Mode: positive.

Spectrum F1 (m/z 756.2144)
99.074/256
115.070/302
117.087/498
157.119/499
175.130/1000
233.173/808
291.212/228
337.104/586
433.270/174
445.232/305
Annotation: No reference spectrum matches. No confident formula. Retention 10.2 min.

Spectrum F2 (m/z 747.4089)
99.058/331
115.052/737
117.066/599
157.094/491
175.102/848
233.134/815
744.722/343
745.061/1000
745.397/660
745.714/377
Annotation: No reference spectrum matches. No confident formula. Low-mass fragments fit 115.052 C9H7+. Retention 10.6 min.

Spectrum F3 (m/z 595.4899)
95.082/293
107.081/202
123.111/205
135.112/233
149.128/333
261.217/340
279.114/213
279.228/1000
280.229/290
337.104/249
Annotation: Ion formula probably C36H67O6+. This ion alone may not settle the call. Much of the strong signal is not assigned to this ion. Retention 9.1 min.

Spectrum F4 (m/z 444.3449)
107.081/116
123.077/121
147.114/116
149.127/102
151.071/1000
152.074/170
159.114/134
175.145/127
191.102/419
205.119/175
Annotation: Ion formula probably C28H46NO3+. Much of the strong signal is not assigned to this ion. Retention 8.3 min.

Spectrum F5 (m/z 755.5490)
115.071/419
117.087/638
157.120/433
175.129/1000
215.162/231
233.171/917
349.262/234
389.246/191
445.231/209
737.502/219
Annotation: Ion formula probably C39H79O13+. Much of the strong signal is not assigned to this ion. Retention 11.6 min.

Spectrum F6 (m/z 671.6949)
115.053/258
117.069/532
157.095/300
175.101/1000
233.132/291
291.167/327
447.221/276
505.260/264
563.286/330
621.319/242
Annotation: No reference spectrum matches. No confident formula. Low-mass fragments fit 117.069 C9H9+, 115.053 C9H7+. Retention 10.6 min.

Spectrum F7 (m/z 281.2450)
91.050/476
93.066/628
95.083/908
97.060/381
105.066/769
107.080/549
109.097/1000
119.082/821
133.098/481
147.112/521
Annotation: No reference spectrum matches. No confident formula. Retention 8.5 min.

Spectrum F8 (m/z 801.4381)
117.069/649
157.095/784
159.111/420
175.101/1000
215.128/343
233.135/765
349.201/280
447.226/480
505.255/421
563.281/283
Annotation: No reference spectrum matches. No confident formula. Low-mass fragments fit 117.069 C9H9+. Retention 10.7 min.

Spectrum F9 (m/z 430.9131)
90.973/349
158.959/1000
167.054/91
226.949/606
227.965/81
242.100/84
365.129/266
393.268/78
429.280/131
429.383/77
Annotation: Reads as inorganic or metal-containing ion. Retention 12.5 min.

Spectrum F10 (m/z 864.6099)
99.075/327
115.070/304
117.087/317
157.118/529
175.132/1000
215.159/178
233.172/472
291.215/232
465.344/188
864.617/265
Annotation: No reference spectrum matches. No confident formula. Retention 11.7 min.

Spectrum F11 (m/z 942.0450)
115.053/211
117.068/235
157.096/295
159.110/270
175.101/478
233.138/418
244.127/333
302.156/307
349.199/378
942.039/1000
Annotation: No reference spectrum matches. No confident formula. Low-mass fragments fit 117.068 C9H9+, 115.053 C9H7+. Retention 10.5 min.

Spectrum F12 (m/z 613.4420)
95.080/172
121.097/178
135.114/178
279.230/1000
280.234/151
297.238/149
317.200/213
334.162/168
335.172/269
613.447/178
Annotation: Ion formula probably C36H62NaO6+. Retention 8.5 min.
Peak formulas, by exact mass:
m/z 279.230 C18H31O2+

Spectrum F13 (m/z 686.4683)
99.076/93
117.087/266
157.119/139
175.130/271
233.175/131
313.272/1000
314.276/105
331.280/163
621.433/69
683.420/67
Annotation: Ion formula probably C34H64N5O9+. Retention 9.6 min.
Peak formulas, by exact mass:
m/z 175.130 C9H19O3+
m/z 233.175 C15H23NO+•
m/z 313.272 C19H37O3+
m/z 621.433 C30H61N4O9+

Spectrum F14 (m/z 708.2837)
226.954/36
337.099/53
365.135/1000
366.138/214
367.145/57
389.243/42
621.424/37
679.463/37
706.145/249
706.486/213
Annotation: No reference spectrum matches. Candidate ion formulas, none certain: C34H46NO15+ 0.18. Retention 12.8 min.

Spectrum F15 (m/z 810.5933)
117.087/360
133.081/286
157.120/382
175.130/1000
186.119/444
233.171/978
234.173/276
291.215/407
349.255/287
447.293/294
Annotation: Ion formula probably C46H85NO8P+. This scan alone may not settle the call. Retention 9.8 min.
Peak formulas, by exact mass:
m/z 157.120 C9H17O2+
m/z 175.130 C9H19O3+
m/z 233.171 C12H25O4+
m/z 291.215 C15H31O5+

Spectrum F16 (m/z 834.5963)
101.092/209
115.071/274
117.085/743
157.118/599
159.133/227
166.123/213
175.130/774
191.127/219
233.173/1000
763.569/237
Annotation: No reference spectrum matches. No confident formula. Retention 10.4 min.

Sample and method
Organism or sample type: Mus musculus
Instrument: maXis
Preparation in this study: Feces extracted overnight in 70:30 methanol-water, homogenized; C18 HPLC or UPLC with water-acetonitrile 0.1% formic acid gradient; Bruker maXis qTOF, positive-ion data-dependent MS/MS.
Run details: strain: C57BL/6NHsd; material: feces
Data set: Letrozole Treated Mice Fecal Metabolome
Repository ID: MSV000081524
